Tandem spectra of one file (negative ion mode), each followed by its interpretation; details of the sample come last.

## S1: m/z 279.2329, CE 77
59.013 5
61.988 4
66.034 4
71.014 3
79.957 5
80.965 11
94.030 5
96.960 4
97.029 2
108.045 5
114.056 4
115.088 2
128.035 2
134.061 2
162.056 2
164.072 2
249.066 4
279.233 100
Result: Ion formula C18H31O2-; adduct and structure open. It comes off at 408 s.

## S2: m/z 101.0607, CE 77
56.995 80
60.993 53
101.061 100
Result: Tentative composition C5H9O2-. Some main peaks are unassigned, so the spectrum may be mixed. The spectrum may be mixed. It comes off at 424 s.

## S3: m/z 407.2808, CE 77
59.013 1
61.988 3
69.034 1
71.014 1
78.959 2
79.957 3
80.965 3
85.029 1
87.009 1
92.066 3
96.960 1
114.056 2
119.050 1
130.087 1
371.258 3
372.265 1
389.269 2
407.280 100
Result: Tentative composition C24H39O5-. It comes off at 406 s.

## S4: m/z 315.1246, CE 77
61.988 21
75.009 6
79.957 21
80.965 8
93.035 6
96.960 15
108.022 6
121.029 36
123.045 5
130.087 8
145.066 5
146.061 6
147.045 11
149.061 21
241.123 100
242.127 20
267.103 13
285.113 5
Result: Precursor loses C2H2O3 to 241.123. By mass alone: 130.087 C6H12NO2-, 123.045 C7H7O2-, 93.035 C6H5O-, 75.009 C2H3O3-. No confident formula. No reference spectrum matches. It comes off at 405 s.

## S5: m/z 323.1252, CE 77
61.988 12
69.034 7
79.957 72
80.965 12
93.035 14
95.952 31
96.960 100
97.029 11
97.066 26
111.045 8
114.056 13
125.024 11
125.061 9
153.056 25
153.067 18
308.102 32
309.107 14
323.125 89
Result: By mass alone: 153.067 C7H9N2O2-, 153.056 C8H9O3-, 125.061 C7H9O2-, 125.024 C6H5O3-, 114.056 C5H8NO2-, 111.045 C6H7O2-, 97.066 C6H9O-, 97.029 C5H5O2-, 93.035 C6H5O-, 69.034 C4H5O-. No confident formula. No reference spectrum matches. The spectrum may be mixed. It comes off at 416 s.

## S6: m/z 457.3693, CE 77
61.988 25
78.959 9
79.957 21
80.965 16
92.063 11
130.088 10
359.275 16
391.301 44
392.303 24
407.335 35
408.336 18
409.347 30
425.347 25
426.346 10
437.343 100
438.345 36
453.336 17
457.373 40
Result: Ion formula C30H49O3-; adduct and structure open. It comes off at 412 s.

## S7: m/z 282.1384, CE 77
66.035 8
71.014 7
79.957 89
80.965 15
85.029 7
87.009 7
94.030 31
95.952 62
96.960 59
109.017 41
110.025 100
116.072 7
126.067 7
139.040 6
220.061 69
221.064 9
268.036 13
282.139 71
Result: By mass alone: 126.067 C5H8N3O-, 116.072 C5H10NO2-, 94.030 C5H4NO-, 71.014 C3H3O2-, 66.035 C4H4N-. No confident formula. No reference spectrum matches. The spectrum may be mixed. It comes off at 405 s.

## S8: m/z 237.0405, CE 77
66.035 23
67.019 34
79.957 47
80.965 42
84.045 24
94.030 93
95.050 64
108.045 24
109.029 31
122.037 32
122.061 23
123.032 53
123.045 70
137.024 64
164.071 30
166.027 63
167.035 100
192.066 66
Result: C11H9O6-; most likely C11H10O6 as [M-H]-. No structure assigned. It comes off at 405 s.

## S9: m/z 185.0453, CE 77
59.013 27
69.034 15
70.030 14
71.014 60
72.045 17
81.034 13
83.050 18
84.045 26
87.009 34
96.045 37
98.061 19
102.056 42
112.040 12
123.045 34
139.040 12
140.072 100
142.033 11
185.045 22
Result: Tentative composition C8H9O5-. Some main peaks are unassigned, so the spectrum may be mixed. It comes off at 417 s.

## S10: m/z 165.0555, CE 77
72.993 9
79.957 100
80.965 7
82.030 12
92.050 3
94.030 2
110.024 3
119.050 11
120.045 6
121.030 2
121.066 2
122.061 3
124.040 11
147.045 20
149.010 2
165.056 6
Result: Ion formula C9H9O3-; adduct and structure open. Some main peaks are unassigned, so the spectrum may be mixed. It comes off at 411 s.

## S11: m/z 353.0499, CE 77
59.013 22 C2H3O2-
61.988 63
69.034 55 C4H5O-
71.013 27 C3H3O2-
79.957 67
80.965 41
82.954 28
85.029 23 C4H5O2-
87.009 32 C3H3O3-
92.066 36
97.030 50
113.024 26 C5H5O3-
123.045 38 C7H7O2-
124.016 23 C6H4O3-•
125.024 100 C6H5O3-
130.087 61
149.024 22 C8H5O3-
151.040 28 C8H7O3-
Result: Tentative composition C13H12F3O8-. Another ion of the same compound would help confirm this. The spectrum may be mixed. It comes off at 412 s.

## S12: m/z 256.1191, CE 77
59.013 7 C2H3O2-
65.039 6 C5H5-
69.034 9 C4H5O-
79.957 7
83.014 7 C4H3O2-
88.040 7 C3H6NO2-
89.024 6 C3H5O3-
91.055 8 C7H7-
93.035 8 C6H5O-
97.029 6 C5H5O2-
109.029 25 C6H5O2-
119.050 11 C8H7O-
121.029 19 C7H5O2-
123.033 13 C6H5NO2-•
135.045 100 C8H7O2-
137.024 21 C7H5O3-
151.040 14 C8H7O3-
164.108 7 C10H14NO-
Result: Tentative composition C12H18NO5-. The spectrum may be mixed. It comes off at 391 s.

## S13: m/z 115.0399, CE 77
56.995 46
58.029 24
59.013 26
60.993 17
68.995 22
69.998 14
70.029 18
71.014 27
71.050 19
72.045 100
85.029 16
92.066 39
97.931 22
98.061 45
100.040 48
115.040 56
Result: Ion formula C5H7O3-; adduct and structure open. It comes off at 410 s.

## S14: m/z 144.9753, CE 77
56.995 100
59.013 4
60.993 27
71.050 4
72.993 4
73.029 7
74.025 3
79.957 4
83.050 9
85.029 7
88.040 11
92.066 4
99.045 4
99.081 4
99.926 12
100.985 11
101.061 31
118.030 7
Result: Precursor loses CO2 to 100.985. No confident formula. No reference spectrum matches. It comes off at 417 s.

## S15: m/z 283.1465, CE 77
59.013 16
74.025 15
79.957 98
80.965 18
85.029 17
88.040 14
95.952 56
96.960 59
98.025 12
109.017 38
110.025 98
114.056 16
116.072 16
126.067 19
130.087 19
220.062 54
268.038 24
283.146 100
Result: By mass alone: 130.087 C6H12NO2-, 116.072 C5H10NO2-, 110.025 C5H4NO2-, 98.025 C4H4NO2-, 88.040 C3H6NO2-, 85.029 C4H5O2-, 74.025 C2H4NO2-, 59.013 C2H3O2-. No confident formula. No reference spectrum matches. The spectrum may be mixed. It comes off at 394 s.

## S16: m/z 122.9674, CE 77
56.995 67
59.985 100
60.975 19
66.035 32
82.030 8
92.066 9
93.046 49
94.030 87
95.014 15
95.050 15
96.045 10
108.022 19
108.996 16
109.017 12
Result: No confident formula. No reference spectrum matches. It comes off at 410 s.

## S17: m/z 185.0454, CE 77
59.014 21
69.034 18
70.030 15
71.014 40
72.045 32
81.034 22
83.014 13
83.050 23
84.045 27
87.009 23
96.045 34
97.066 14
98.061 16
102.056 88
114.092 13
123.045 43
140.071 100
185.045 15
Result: Tentative composition C8H9O5-. Some main peaks are unassigned, so the spectrum may be mixed. It comes off at 390 s.

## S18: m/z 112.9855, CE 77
57.034 3
68.995 100 CF3-
69.034 2
85.029 6
112.986 3 precursor
Result: Tentatively Trifluoroacetic acid, O=C(O)C(F)(F)F or a related isomer (C2HF3O2, [M-H]-). The spectrum may be mixed. It comes off at 407 s.
Structure candidates for C2HF3O2 [M-H]-, most likely first: Trifluoroacetic acid, O=C(O)C(F)(F)F: 49%; none of these: 51%

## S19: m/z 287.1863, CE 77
59.014 17 C2H3O2-
66.035 12
79.957 15
80.965 11
85.029 9 C4H5O2-
89.024 7 C3H5O3-
94.030 28
96.960 7
97.066 9 C6H9O-
99.009 21 C4H3O3-
115.076 16 C6H11O2-
124.040 34
125.024 11 C6H5O3-
151.113 15 C10H15O-
153.092 8 C9H13O2-
169.123 14 C10H17O2-
239.165 8 C14H23O3-
287.186 100 precursor
Result: Tentative composition C15H27O5-. It comes off at 408 s.

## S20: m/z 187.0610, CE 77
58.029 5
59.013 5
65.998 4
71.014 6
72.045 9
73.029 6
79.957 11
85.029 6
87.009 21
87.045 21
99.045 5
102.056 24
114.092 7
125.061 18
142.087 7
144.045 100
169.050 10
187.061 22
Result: Ion formula C8H11O5-; adduct and structure open. Some main peaks are unassigned, so the spectrum may be mixed. It comes off at 400 s.

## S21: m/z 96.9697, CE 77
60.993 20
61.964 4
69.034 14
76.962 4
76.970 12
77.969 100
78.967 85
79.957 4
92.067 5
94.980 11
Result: Likely inorganic or metal-containing ion. It comes off at 407 s.

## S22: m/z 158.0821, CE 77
57.034 7 C3H5O-
59.013 28 C2H3O2-
71.014 8 C3H3O2-
79.957 100
83.014 7 C4H3O2-
84.045 83 C4H6NO-
86.025 8 C3H4NO2-
88.040 7 C3H6NO2-
90.971 15
92.064 11
97.029 14 C5H5O2-
113.061 8 C6H9O2-
114.056 10 C5H8NO2-
115.076 10 C6H11O2-
116.072 10 C5H10NO2-
140.072 7 C7H10NO2-
156.066 10
158.082 13 precursor
Result: Ion formula C7H12NO3-; adduct and structure open. It comes off at 408 s.

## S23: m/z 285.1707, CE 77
57.034 5 C3H5O-
59.013 9 C2H3O2-
71.050 4 C4H7O-
79.957 13
80.965 7
83.050 8 C5H7O-
85.029 6 C4H5O2-
87.009 11 C3H3O3-
88.040 4
101.060 6 C5H9O2-
113.097 10 C7H13O-
114.056 5
130.087 7
139.076 5 C8H11O2-
139.113 6 C9H15O-
141.093 6 C8H13O2-
157.124 5 C9H17O2-
285.171 100 precursor
Result: C15H25O5-; most likely C15H26O5 as [M-H]-. No structure assigned. It comes off at 394 s.

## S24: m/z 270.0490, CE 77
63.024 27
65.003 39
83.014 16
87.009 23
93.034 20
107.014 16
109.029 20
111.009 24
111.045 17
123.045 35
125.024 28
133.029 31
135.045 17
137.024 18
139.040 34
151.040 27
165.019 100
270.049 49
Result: By mass alone: 139.040 C7H7O3-, 125.024 C6H5O3-, 123.045 C7H7O2-, 111.045 C6H7O2-, 111.009 C5H3O3-, 109.029 C6H5O2-, 93.034 C6H5O-, 87.009 C3H3O3-, 83.014 C4H3O2-, 63.024 C5H3-. No confident formula. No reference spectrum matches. The spectrum may be mixed. It comes off at 418 s.

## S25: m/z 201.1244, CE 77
59.014 16 C2H3O2-
66.035 15 C4H4N-
79.957 100
80.965 40
84.045 16 C4H6NO-
85.029 23 C4H5O2-
87.045 14 C4H7O2-
87.056 20 C3H7N2O-
88.040 45 C3H6NO2-
94.030 72 C5H4NO-
96.960 37
98.025 18 C4H4NO2-
99.045 14 C5H7O2-
113.024 14 C5H5O3-
122.037 15 C7H6O2-•
130.087 43 C6H12NO2-
157.135 71 C8H17N2O-
201.125 48 precursor
Result: C9H17N2O3-; most likely C9H18N2O3 as [M-H]-. No structure assigned. It comes off at 421 s.

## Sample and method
Organism listed for the study: Mus musculus
Mass spectrometer: Thermo Q Exactive Orbitrap
Run details: chromatography: HILIC; Merck SeQuant ZIC-pHILIC (150 x 2.1mm,5um); material: Feces
Study: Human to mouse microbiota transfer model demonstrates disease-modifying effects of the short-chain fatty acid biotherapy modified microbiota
